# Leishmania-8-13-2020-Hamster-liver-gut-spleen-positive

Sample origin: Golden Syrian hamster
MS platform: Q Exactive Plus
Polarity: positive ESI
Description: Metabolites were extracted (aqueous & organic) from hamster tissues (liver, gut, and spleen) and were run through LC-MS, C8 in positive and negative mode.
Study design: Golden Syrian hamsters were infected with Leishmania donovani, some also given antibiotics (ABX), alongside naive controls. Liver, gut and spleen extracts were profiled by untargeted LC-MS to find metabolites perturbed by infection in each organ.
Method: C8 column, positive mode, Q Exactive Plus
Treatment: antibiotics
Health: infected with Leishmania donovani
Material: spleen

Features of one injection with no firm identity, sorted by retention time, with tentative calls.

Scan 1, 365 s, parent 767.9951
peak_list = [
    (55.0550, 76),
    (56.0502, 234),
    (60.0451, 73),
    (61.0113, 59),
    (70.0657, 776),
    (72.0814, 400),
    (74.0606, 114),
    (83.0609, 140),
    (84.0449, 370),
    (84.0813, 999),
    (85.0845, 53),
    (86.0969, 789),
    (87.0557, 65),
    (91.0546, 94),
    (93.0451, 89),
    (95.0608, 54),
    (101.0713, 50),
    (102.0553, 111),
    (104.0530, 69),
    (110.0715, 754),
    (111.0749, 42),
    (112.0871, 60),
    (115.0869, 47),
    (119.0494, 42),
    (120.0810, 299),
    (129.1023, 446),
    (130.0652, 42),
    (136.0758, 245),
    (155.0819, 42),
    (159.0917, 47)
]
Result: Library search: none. No formula scored well. Small ions: 120.0810 C8H10N+, 110.0715 C5H8N3+, 86.0969 C5H12N+, 84.0813 C5H10N+, 84.0449 C4H6NO+, 72.0814 C4H10N+, 70.0657 C4H8N+, 56.0502 C3H6N+. Commonly read as 120.0810 (phenylalanine immonium), 110.0715 (histidine immonium), 86.0969 (leucine or isoleucine immonium), though other structures fit.

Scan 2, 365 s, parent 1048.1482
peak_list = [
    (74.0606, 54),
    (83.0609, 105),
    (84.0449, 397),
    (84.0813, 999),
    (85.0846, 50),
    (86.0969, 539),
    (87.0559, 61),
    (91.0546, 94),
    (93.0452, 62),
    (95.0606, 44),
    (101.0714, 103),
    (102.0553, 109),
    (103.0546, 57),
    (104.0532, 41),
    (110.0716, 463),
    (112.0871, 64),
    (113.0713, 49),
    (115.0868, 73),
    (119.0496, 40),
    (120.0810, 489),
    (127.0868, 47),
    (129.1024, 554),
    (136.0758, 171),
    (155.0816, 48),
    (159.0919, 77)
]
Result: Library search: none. No formula scored well. Small ions: 120.0810 C8H10N+, 110.0716 C5H8N3+, 102.0553 C4H8NO2+, 101.0714 C4H9N2O+, 86.0969 C5H12N+, 84.0813 C5H10N+, 84.0449 C4H6NO+, 83.0609 C4H7N2+. Commonly read as 120.0810 (phenylalanine immonium), 110.0716 (histidine immonium), 86.0969 (leucine or isoleucine immonium), though other structures fit.

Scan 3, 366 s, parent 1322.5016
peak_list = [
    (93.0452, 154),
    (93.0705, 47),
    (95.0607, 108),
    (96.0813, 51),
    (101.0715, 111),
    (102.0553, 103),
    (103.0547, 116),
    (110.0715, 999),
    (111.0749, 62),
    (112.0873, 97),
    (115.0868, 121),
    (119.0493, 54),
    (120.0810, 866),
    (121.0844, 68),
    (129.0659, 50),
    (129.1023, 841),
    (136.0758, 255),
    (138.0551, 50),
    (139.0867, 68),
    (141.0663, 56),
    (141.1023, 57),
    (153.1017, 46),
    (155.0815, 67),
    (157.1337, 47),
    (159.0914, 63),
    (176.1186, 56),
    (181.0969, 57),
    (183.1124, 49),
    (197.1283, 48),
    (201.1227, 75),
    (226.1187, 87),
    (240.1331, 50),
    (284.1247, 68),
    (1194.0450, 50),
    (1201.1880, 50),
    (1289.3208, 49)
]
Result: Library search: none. No formula scored well. Small ions: 120.0810 C8H10N+, 115.0868 C5H11N2O+, 110.0715 C5H8N3+, 103.0547 C8H7+, 102.0553 C4H8NO2+, 101.0715 C4H9N2O+, 95.0607 C5H7N2+, 93.0452 C5H5N2+. Commonly read as 120.0810 (phenylalanine immonium), 110.0715 (histidine immonium), though other structures fit.

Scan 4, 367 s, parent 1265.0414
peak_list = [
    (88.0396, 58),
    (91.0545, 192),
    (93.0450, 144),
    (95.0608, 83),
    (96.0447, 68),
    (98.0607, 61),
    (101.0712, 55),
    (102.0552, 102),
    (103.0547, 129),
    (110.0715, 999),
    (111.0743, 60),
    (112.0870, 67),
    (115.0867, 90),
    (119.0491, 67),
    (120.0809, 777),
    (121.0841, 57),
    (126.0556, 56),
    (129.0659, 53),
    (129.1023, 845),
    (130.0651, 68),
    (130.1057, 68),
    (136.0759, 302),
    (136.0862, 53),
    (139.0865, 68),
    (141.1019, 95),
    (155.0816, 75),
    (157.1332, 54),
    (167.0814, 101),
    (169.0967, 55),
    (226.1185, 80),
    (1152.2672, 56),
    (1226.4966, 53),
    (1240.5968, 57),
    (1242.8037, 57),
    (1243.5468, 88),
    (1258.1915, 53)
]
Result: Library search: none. No formula scored well. Small ions: 120.0809 C8H10N+, 115.0867 C5H11N2O+, 110.0715 C5H8N3+, 103.0547 C8H7+, 102.0552 C4H8NO2+, 95.0608 C5H7N2+, 93.0450 C5H5N2+, 91.0545 C7H7+. Commonly read as 120.0809 (phenylalanine immonium), 110.0715 (histidine immonium), 91.0545 (benzyl or tropylium), though other structures fit.

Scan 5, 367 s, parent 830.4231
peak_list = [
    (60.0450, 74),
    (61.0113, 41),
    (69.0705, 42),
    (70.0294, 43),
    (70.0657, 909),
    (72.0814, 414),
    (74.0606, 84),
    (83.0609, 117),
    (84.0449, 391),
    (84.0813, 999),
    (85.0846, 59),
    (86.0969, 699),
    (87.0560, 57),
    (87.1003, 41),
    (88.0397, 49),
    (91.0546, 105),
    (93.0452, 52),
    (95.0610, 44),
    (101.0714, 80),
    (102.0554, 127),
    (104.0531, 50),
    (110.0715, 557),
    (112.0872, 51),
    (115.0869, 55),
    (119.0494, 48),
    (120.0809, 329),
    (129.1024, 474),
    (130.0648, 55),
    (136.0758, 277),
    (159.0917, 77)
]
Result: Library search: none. No formula scored well. Small ions: 120.0809 C8H10N+, 110.0715 C5H8N3+, 102.0554 C4H8NO2+, 86.0969 C5H12N+, 84.0813 C5H10N+, 84.0449 C4H6NO+, 72.0814 C4H10N+, 70.0657 C4H8N+. Commonly read as 120.0809 (phenylalanine immonium), 110.0715 (histidine immonium), 86.0969 (leucine or isoleucine immonium), though other structures fit.

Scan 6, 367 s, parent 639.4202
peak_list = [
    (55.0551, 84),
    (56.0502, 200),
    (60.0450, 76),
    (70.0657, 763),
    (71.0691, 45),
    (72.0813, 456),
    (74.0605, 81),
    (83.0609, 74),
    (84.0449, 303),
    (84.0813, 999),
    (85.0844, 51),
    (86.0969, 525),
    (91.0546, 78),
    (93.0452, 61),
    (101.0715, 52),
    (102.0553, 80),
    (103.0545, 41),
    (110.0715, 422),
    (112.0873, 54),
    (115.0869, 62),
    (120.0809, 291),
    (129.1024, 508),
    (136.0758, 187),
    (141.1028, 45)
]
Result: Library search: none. No formula scored well. Small ions: 120.0809 C8H10N+, 110.0715 C5H8N3+, 86.0969 C5H12N+, 84.0813 C5H10N+, 84.0449 C4H6NO+, 72.0813 C4H10N+, 70.0657 C4H8N+, 56.0502 C3H6N+. Commonly read as 120.0809 (phenylalanine immonium), 110.0715 (histidine immonium), 86.0969 (leucine or isoleucine immonium), though other structures fit.

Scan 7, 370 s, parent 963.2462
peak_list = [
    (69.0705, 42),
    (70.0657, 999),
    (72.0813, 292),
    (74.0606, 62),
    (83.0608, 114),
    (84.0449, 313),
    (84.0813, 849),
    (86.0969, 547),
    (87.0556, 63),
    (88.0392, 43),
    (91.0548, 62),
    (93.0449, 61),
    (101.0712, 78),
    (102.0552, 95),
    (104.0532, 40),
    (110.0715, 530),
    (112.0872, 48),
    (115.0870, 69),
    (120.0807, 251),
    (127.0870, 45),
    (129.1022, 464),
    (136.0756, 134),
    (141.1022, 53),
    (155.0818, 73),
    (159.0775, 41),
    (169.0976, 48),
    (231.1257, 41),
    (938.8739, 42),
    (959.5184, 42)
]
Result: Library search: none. No formula scored well. Small ions: 120.0807 C8H10N+, 110.0715 C5H8N3+, 86.0969 C5H12N+, 84.0813 C5H10N+, 84.0449 C4H6NO+, 83.0608 C4H7N2+, 72.0813 C4H10N+, 70.0657 C4H8N+. Commonly read as 120.0807 (phenylalanine immonium), 110.0715 (histidine immonium), 86.0969 (leucine or isoleucine immonium), though other structures fit.

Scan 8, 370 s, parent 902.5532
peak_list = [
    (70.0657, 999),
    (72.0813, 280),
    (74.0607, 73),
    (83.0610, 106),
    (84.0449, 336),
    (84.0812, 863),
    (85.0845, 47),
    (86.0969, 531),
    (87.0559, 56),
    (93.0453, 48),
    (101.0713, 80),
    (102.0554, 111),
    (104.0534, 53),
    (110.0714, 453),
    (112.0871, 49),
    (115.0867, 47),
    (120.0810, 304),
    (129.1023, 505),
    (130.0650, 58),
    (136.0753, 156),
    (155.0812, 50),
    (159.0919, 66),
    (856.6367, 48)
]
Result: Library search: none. No formula scored well. Small ions: 120.0810 C8H10N+, 110.0714 C5H8N3+, 102.0554 C4H8NO2+, 86.0969 C5H12N+, 84.0812 C5H10N+, 84.0449 C4H6NO+, 72.0813 C4H10N+, 70.0657 C4H8N+. Commonly read as 120.0810 (phenylalanine immonium), 110.0714 (histidine immonium), 86.0969 (leucine or isoleucine immonium), though other structures fit.

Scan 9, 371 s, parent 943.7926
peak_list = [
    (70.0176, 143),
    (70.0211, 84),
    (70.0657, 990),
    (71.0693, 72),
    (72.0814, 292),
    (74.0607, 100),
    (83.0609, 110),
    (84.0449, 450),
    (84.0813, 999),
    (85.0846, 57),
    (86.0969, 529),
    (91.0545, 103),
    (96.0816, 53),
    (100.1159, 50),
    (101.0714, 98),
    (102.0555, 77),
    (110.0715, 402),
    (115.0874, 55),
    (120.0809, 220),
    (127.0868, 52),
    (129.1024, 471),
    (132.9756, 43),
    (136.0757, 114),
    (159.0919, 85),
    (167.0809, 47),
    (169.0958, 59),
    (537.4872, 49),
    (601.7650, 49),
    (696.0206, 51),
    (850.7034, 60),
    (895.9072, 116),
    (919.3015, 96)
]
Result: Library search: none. No formula scored well. Small ions: 120.0809 C8H10N+, 110.0715 C5H8N3+, 86.0969 C5H12N+, 84.0813 C5H10N+, 84.0449 C4H6NO+, 83.0609 C4H7N2+, 72.0814 C4H10N+, 70.0657 C4H8N+. Commonly read as 120.0809 (phenylalanine immonium), 110.0715 (histidine immonium), 86.0969 (leucine or isoleucine immonium), though other structures fit.

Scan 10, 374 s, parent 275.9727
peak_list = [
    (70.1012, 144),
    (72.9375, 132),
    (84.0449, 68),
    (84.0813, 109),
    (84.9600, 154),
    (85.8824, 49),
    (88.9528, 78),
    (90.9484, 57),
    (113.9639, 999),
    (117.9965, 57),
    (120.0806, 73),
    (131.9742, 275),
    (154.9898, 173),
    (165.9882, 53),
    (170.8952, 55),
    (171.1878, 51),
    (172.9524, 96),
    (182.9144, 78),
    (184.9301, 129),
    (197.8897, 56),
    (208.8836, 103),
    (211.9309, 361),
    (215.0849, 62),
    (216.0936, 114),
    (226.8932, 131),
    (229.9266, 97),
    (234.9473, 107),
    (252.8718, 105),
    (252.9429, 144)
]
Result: Likely inorganic or metal-containing ion.

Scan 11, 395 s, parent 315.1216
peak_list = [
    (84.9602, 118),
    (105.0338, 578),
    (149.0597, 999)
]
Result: [M+H]+ of C18H18O5, probably Diethylene glycol dibenzoate, O=C(OCCOCCOC(=O)c1ccccc1)c1ccccc1.
Candidates for C18H18O5 [M+H]+, with the chance of each: Diethylene glycol dibenzoate, O=C(OCCOCCOC(=O)c1ccccc1)c1ccccc1, p=0.77; something else, p=0.23

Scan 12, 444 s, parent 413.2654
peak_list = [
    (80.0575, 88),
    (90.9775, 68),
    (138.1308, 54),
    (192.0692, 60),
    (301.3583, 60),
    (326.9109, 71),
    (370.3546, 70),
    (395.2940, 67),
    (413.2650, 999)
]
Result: Ion formula probably C24H38NaO4+. This scan alone may not settle the call.
